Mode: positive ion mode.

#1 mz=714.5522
95.050 8 C6H7O+
98.058 8
121.100 8 C9H13+
159.081 8 C11H11O+
182.081 6 C9H12NO3+
184.889 9
215.154 9
233.230 5
245.235 14
250.255 17
251.248 5
262.253 100 C18H32N+
263.250 11
264.704 5
270.977 6
272.251 5
272.281 6
280.260 10
281.265 9
313.202 6 C17H29O5+
462.384 5
487.111 6
503.014 6
504.480 5 C33H62NO2+
516.482 19
518.494 6 C34H64NO2+
534.475 44 C30H64NO6+
535.482 9 C38H63O+
536.489 6
564.286 5
576.504 5
696.545 39 C40H74NO8+
697.539 17
698.540 5
711.380 5
711.488 5
Likely the lipid HexCer 34:2;O3 (C40H75NO9, [M+H]+). Confidence 0.77. tR 11.7 min.

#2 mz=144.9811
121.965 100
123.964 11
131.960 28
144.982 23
Likely inorganic or metal-containing ion. Confidence 0.80. tR 11.7 min.

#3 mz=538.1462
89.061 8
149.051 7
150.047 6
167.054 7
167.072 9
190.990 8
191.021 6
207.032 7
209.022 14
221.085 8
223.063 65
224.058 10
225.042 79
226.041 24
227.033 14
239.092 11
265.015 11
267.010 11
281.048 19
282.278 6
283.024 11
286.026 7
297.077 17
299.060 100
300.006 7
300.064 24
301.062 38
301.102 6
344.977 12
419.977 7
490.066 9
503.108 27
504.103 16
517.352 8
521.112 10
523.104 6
Neutral losses: H2O + NH3 to 503.108. Low-mass fragments fit 89.061 C4H9O2+. tR 11.7 min.

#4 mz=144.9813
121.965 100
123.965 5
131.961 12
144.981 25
Likely inorganic or metal-containing ion. Confidence 0.80. tR 11.7 min.

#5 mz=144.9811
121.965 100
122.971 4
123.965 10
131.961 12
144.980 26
Likely inorganic or metal-containing ion. Confidence 0.80. tR 11.7 min.

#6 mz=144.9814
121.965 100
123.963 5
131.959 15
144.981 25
Likely inorganic or metal-containing ion. Confidence 0.80. tR 11.7 min.

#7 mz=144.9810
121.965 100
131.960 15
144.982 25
Likely inorganic or metal-containing ion. Confidence 0.80. tR 11.8 min.

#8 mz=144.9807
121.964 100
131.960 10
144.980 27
Best ion formula, uncertain: C2H7ClO3P+. A better scan would help confirm this. Much of the strong signal is not assigned to this ion. tR 11.8 min.

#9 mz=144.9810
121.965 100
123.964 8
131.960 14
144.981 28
Likely inorganic or metal-containing ion. Confidence 0.80. tR 11.8 min.

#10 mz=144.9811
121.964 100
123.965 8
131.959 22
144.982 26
Likely inorganic or metal-containing ion. Confidence 0.80. tR 11.8 min.

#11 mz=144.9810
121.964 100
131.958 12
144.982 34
Best ion formula, uncertain: C2H7ClO3P+. A better scan would help confirm this. Much of the strong signal is not assigned to this ion. tR 11.8 min.

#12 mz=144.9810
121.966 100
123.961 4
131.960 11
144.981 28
Likely inorganic or metal-containing ion. Confidence 0.80. tR 11.8 min.

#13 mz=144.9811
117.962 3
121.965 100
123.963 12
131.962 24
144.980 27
Likely inorganic or metal-containing ion. Confidence 0.80. tR 11.8 min.

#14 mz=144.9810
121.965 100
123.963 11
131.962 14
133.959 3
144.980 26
Likely inorganic or metal-containing ion. Confidence 0.80. tR 11.9 min.

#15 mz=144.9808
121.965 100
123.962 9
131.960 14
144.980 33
Likely inorganic or metal-containing ion. Confidence 0.80. tR 11.9 min.

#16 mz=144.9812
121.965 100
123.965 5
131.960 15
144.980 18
Likely inorganic or metal-containing ion. Confidence 0.80. tR 12.0 min.

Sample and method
Sample origin: Citrus sinensis
Acquired on: maXis 4G
Preparation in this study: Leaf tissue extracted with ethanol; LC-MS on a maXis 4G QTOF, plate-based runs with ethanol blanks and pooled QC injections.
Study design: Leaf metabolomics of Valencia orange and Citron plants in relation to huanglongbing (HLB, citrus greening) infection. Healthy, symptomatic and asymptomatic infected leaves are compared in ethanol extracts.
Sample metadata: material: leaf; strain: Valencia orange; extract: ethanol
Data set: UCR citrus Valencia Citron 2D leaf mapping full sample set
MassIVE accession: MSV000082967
